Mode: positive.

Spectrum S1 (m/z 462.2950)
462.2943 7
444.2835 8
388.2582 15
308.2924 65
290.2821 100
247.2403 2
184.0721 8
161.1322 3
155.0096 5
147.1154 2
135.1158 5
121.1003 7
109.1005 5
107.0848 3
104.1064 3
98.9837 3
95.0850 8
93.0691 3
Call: Probably LPE O-18:3, C23H44NO6P, as [M+H]+. Retention 1143 s.
Assigned peaks: m/z 462.2943 C23H45NO6P+ precursor; m/z 444.2835 C23H43NO5P+ (H2O lost); m/z 388.2582 C20H39NO4P+ (C3H6O2 lost); m/z 308.2924 C20H38NO+; m/z 290.2821 C20H36N+; m/z 184.0721 C5H15NO4P+; m/z 155.0096 C3H8O5P+; m/z 135.1158 C10H15+; m/z 121.1003 C9H13+; m/z 109.1005 C8H13+; m/z 95.0850 C7H11+

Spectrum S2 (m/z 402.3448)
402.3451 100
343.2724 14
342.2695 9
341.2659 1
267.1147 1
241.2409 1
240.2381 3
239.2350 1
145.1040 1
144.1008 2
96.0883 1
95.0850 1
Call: Mass differences fit C3H9N to 343.2724. Fragments with one fitting formula: 144.1008 C7H14NO2+. No confident formula. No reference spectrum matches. Retention 1146 s.

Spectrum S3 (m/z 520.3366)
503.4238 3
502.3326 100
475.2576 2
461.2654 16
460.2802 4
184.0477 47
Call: The ion is C26H51NO7P+. A better scan would help confirm this. Retention 1155 s.

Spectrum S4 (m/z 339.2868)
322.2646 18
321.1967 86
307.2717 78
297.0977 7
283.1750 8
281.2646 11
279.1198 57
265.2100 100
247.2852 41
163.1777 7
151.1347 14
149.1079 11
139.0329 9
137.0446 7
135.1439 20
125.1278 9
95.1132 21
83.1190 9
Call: The ion is C21H39O3+. A better scan would help confirm this. Some main peaks are unassigned, so the spectrum may be mixed. Retention 1166 s.

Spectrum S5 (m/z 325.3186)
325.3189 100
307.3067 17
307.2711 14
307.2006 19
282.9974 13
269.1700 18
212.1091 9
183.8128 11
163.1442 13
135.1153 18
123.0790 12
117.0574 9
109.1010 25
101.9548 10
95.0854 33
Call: The ion is C20H41N2O+. A better scan would help confirm this. Retention 1180 s.

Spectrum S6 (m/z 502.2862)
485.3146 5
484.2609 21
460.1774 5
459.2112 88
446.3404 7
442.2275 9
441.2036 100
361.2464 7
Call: The ion is C23H46NNaO7P+. A better scan would help confirm this. Some main peaks are unassigned, so the spectrum may be mixed. Retention 1200 s.

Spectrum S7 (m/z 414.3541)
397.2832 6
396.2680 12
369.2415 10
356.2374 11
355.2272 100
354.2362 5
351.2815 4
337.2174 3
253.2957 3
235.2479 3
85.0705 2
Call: The ion is C24H48NO4+. A better scan would help confirm this. Some main peaks are unassigned, so the spectrum may be mixed. Retention 1201 s.

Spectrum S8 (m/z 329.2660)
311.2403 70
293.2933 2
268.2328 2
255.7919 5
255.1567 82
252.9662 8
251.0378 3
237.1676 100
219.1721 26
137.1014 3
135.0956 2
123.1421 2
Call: The ion is C19H37O4+. A better scan would help confirm this. Some main peaks are unassigned, so the spectrum may be mixed. Retention 1204 s.

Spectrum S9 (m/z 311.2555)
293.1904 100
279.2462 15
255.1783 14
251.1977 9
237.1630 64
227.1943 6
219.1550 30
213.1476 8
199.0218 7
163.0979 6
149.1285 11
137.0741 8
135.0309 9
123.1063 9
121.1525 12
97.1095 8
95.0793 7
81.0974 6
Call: Ion formula probably C19H35O3+. Some main peaks are unassigned, so the spectrum may be mixed. Retention 1204 s.

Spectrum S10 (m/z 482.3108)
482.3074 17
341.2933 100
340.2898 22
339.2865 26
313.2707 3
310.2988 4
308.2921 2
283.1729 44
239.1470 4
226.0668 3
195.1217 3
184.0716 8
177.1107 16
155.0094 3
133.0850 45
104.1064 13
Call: Mass differences fit C2H8NO4P to 341.2933. Fragments with one fitting formula: 133.0850 C6H13O3+, 104.1064 C5H14NO+. Possible markers: 133.0850 (polyethylene glycol unit). No confident formula. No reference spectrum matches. Retention 1209 s.

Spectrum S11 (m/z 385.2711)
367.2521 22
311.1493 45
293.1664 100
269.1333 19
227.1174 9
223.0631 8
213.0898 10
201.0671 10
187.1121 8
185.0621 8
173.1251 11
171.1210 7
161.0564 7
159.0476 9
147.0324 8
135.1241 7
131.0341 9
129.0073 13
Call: The ion is C25H37O3+. A better scan would help confirm this. Some main peaks are unassigned, so the spectrum may be mixed. Retention 1212 s.

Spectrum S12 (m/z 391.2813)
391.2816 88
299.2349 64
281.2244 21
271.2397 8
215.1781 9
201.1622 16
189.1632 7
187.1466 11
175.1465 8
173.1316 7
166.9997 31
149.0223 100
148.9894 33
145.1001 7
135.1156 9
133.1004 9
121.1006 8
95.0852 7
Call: Ion formula probably C24H39O4+. Retention 1218 s.
Assigned peaks: m/z 391.2816 C24H39O4+ precursor; m/z 299.2349 C21H31O+ (C3H8O3 lost); m/z 281.2244 C21H29+; m/z 271.2397 C20H31+; m/z 215.1781 C16H23+; m/z 201.1622 C15H21+; m/z 189.1632 C14H21+; m/z 187.1466 C14H19+; m/z 175.1465 C13H19+; m/z 173.1316 C13H17+; m/z 149.0223 C8H5O3+; m/z 145.1001 C11H13+; m/z 135.1156 C10H15+; m/z 133.1004 C10H13+; m/z 121.1006 C9H13+; m/z 95.0852 C7H11+
Chance of each structure for C24H38O4 [M+H]+: CC(=O)OCC=C1CCC2C(CCC3C(C)(COC(C)=O)CCCC23C)C1C, p=11%; CC(=O)OCC1(C)CCCC2(C)C1CCC13CCC(C)(CCC21)C3OC(C)=O, p=10%; COCC12CCC(OC(C)=O)CC1CCC1C3CCC(C(C)=O)C3(C)CCC12, p=8%; CC(=O)OC1C(C)CCC2(C)C3CCC4(C)C(OC(C)=O)CCC4C3CCC12, p=7%; C=C(CO)C1CCC2C3CCC4CC(O)CCC4(C)C3C(OC(C)=O)CC12C, p=4%; other, p=60%

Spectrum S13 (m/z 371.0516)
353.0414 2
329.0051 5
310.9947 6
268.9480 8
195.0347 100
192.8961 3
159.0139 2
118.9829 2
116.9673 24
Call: Reads as metal adduct ion. Retention 1230 s.

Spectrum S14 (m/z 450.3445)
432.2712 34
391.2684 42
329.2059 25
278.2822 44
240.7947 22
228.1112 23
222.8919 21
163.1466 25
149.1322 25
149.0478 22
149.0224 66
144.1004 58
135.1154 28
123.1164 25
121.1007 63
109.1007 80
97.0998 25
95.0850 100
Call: Fragments with one fitting formula: 163.1466 C12H19+, 135.1154 C10H15+, 123.1164 C9H15+, 121.1007 C9H13+, 109.1007 C8H13+, 95.0850 C7H11+. No confident formula. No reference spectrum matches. Retention 1236 s.

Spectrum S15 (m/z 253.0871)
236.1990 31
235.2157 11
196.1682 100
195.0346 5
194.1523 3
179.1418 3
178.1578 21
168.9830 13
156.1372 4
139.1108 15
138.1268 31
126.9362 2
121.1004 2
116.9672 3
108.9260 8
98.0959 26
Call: Fragments with one fitting formula: 139.1108 C9H15O+. No confident formula. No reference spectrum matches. Retention 1237 s.

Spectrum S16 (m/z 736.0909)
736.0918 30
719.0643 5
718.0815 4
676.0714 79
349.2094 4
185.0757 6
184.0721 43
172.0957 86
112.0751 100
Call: Mass differences fit C2H4O2 to 676.0714. Fragments with one fitting formula: 172.0957 C8H14NO3+, 112.0751 C6H10NO+. No confident formula. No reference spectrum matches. Retention 1239 s.

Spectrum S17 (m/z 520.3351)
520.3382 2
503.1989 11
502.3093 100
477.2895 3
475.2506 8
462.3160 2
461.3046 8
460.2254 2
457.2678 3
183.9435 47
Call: The ion is C26H51NO7P+. A better scan would help confirm this. Retention 1242 s.

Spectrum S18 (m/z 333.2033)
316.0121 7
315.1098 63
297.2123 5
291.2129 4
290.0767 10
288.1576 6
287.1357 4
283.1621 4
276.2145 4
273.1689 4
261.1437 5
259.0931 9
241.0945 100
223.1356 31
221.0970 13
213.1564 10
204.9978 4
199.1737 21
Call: The ion is C20H29O4+. A better scan would help confirm this. Some main peaks are unassigned, so the spectrum may be mixed. Retention 1243 s.

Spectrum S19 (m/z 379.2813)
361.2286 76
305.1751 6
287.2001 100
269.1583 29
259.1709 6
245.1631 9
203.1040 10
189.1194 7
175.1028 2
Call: The ion is C23H39O4+. A better scan would help confirm this. Some main peaks are unassigned, so the spectrum may be mixed. Retention 1246 s.

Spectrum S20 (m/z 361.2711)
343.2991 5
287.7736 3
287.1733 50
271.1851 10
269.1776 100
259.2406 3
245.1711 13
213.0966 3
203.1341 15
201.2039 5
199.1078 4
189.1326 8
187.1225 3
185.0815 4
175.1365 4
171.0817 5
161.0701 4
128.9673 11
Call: The ion is C23H37O3+. A better scan would help confirm this. Some main peaks are unassigned, so the spectrum may be mixed. Retention 1250 s.

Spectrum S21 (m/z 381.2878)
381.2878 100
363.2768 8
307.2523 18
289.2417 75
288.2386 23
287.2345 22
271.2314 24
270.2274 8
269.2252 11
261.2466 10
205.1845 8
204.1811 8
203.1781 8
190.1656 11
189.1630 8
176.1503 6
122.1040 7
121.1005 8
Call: Fragments with one fitting formula: 121.1005 C9H13+. No confident formula. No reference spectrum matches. Retention 1253 s.

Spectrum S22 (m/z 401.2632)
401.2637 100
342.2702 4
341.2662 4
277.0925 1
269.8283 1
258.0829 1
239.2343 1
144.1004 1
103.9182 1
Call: The ion is C23H38NaO4+. Another ion of the same compound would help confirm this. Retention 1264 s.

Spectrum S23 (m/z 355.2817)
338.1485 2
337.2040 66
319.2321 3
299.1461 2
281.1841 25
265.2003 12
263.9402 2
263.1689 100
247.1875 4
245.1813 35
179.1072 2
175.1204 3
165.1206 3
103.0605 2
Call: The ion is C21H39O4+. A better scan would help confirm this. Some main peaks are unassigned, so the spectrum may be mixed. Retention 1266 s.

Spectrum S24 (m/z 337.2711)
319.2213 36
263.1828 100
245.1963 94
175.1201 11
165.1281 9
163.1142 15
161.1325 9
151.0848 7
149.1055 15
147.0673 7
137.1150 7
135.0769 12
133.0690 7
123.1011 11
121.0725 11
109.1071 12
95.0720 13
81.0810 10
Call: The ion is C21H37O3+. A better scan would help confirm this. Some main peaks are unassigned, so the spectrum may be mixed. Retention 1266 s.

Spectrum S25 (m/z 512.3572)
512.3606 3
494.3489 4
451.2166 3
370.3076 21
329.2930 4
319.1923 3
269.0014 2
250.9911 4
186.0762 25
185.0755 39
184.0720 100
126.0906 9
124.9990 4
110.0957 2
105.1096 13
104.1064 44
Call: Fragments with one fitting formula: 126.0906 C7H12NO+, 104.1064 C5H14NO+. Possible markers: 104.1064 (choline). No confident formula. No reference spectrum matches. Retention 1278 s.

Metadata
Source: Mus musculus
Method: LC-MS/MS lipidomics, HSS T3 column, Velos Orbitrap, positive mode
Strain: C57BL/6J
Material: lung
Dataset: Lipidomics reveals dramatic lipid compositional changes in the maturing postnatal lung
